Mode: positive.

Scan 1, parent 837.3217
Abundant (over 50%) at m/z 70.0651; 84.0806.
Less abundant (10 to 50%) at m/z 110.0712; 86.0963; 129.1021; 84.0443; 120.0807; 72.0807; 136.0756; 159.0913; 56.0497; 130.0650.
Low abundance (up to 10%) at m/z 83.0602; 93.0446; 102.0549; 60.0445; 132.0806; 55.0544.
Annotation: Small ions: 159.0913 C10H11N2+, 136.0756 C8H10NO+, 130.0650 C9H8N+, 129.1021 C6H13N2O+, 120.0807 C8H10N+, 110.0712 C5H8N3+, 102.0549 C4H8NO2+, 93.0446 C5H5N2+, 86.0963 C5H12N+, 84.0806 C5H10N+, 84.0443 C4H6NO+, 83.0602 C4H7N2+, 72.0807 C4H10N+, 70.0651 C4H8N+, 60.0445 C2H6NO+, 56.0497 C3H6N+. Often a marker: 120.0807 (phenylalanine immonium), 110.0712 (histidine immonium), 86.0963 (leucine or isoleucine immonium); isomers are possible. Elutes at 291 s.

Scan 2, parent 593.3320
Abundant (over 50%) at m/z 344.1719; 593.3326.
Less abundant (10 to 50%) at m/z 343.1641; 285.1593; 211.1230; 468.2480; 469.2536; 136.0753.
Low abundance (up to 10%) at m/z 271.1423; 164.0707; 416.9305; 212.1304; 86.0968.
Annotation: Ion C33H45N4O6+, likely [M+H]+ of C33H44N4O6; structure open. Class: Tetrapyrroles and derivatives. Elutes at 291 s.
Candidates for C33H44N4O6 [M+H]+, with the chance of each: CCC1=C(C)C(CC2=NC(=Cc3[nH]c(CC4NC(=O)C(C)C4CC)c(C)c3CCC(=O)O)C(CCC(=O)O)=C2C)NC1=O (in silico): 17% | not listed: 83%
Peaks: 86.0968 C5H12N+ | 136.0753 C8H10NO+ | 164.0707 C9H10NO2+ | 211.1230 C14H15N2+ | 285.1593 C17H21N2O2+ | 343.1641 C19H23N2O4+ | 344.1719 C19H24N2O4+• | 468.2480 C26H34N3O5+ | 593.3326 precursor

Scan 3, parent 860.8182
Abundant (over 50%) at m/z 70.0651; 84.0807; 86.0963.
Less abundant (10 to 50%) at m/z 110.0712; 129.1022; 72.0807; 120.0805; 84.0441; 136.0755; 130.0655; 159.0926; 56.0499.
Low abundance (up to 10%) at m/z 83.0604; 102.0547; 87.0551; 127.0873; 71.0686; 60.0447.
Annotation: Small ions: 136.0755 C8H10NO+, 130.0655 C9H8N+, 129.1022 C6H13N2O+, 120.0805 C8H10N+, 110.0712 C5H8N3+, 102.0547 C4H8NO2+, 87.0551 C3H7N2O+, 86.0963 C5H12N+, 84.0807 C5H10N+, 84.0441 C4H6NO+, 83.0604 C4H7N2+, 72.0807 C4H10N+, 70.0651 C4H8N+, 60.0447 C2H6NO+, 56.0499 C3H6N+. Often a marker: 136.0755 (tyrosine immonium), 120.0805 (phenylalanine immonium), 110.0712 (histidine immonium); isomers are possible. Elutes at 291 s.

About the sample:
Organism: Mus musculus
Acquired on: Q Exactive
Run details: material: ileum; extract: 70% methanol
Dataset: BAAT knockout mouse metabolome
